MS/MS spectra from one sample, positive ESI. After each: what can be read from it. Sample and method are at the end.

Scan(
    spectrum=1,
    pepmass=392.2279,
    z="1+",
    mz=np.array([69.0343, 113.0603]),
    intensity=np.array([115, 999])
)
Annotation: [M+NH4]+ of C18H30O8; a weak lead is C=C(C)C(=O)OCCOCCOCCOCCOCCOC(=O)C(=C)C or something close to it. Confidence 0.52. Eluted at 7.4 min. Energy setting: 40.
Peaks:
  113.0603 = C6H9O2+
  69.0343 = C4H5O+
Structure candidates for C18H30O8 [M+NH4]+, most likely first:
  C=C(C)C(=O)OCCOCCOCCOCCOCCOC(=O)C(=C)C (32%)
  other (68%)

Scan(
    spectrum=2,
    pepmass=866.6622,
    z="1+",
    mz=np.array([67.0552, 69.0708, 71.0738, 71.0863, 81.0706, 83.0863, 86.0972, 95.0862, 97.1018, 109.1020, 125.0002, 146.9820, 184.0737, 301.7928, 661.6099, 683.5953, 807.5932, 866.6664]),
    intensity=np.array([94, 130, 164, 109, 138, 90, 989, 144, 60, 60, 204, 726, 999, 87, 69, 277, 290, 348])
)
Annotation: Ion formula probably C48H94NNaO8P+. This ion alone may not settle the call. Confidence 0.84. Eluted at 7.5 min. Energy setting: 40.
Peaks:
  866.6664 = C48H94NNaO8P+ (precursor)
  807.5932 = C45H85NaO8P+ (C3H9N lost)
  146.9820 = C2H5NaO4P+
  109.1020 = C8H13+
  97.1018 = C7H13+
  95.0862 = C7H11+
  86.0972 = C5H12N+
  83.0863 = C6H11+
  81.0706 = C6H9+
  71.0863 = C5H11+
  69.0708 = C5H9+
  67.0552 = C5H7+

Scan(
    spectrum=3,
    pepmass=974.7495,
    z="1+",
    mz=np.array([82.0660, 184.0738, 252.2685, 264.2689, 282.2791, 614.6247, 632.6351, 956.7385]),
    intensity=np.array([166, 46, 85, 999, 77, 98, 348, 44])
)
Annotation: Composition C54H104NO13+; not identified further. Eluted at 7.5 min. Energy setting: 40.

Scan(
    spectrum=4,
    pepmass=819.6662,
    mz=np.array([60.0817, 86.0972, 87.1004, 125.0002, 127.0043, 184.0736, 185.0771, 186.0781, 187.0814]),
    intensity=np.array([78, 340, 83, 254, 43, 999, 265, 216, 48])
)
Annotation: Lipid PC 38:0 (C46H92NO8P, [M+H]+); chains and positions are not fixed. The selected precursor is its M+1 isotope peak. Confidence 0.93. The spectrum may be mixed. Eluted at 7.5 min. Energy setting: 40.

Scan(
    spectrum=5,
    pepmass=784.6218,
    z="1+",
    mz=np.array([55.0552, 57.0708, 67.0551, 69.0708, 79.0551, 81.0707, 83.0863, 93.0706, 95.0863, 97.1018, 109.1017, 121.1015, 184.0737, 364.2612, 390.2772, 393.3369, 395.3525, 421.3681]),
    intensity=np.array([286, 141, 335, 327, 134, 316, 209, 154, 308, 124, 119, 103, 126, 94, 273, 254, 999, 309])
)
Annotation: Composition C45H87NO7P+; not identified further. Confidence 0.97. Eluted at 7.5 min. Energy setting: 40.
Peaks:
  184.0737 = C5H15NO4P+
  121.1015 = C9H13+
  109.1017 = C8H13+
  97.1018 = C7H13+
  95.0863 = C7H11+
  93.0706 = C7H9+
  83.0863 = C6H11+
  81.0707 = C6H9+
  79.0551 = C6H7+
  69.0708 = C5H9+
  67.0551 = C5H7+
  57.0708 = C4H9+
  55.0552 = C4H7+

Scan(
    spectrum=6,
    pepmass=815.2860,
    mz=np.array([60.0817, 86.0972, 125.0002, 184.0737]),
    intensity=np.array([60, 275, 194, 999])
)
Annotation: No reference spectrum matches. No formula scored well. Small ions: 86.0972 C5H12N+, 60.0817 C3H10N+. The spectrum may be mixed. Eluted at 7.5 min. Energy setting: 40.

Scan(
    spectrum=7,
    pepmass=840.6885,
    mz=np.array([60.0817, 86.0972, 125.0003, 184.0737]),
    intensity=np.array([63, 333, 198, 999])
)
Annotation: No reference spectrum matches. No formula scored well. Small ions: 86.0972 C5H12N+, 60.0817 C3H10N+. Eluted at 7.5 min. Energy setting: 40.

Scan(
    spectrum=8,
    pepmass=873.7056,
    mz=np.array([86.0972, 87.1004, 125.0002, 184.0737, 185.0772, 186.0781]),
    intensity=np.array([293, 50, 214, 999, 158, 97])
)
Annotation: Ion formula probably C49H98N2O8P+. This ion alone may not settle the call. Confidence 0.83. The spectrum may be mixed. Eluted at 7.5 min. Energy setting: 40.
Peaks:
  184.0737 = C5H15NO4P+
  125.0002 = C2H6O4P+
  86.0972 = C5H12N+

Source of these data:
Sample origin: Homo sapiens; Rickettsia parkeri
MS platform: Thermo Q Exactive HF hybrid Orbitrap
This injection: time: 4 days; material: A549 cells; treatment: Rickettsia parkeri infection; strain: A549
Title: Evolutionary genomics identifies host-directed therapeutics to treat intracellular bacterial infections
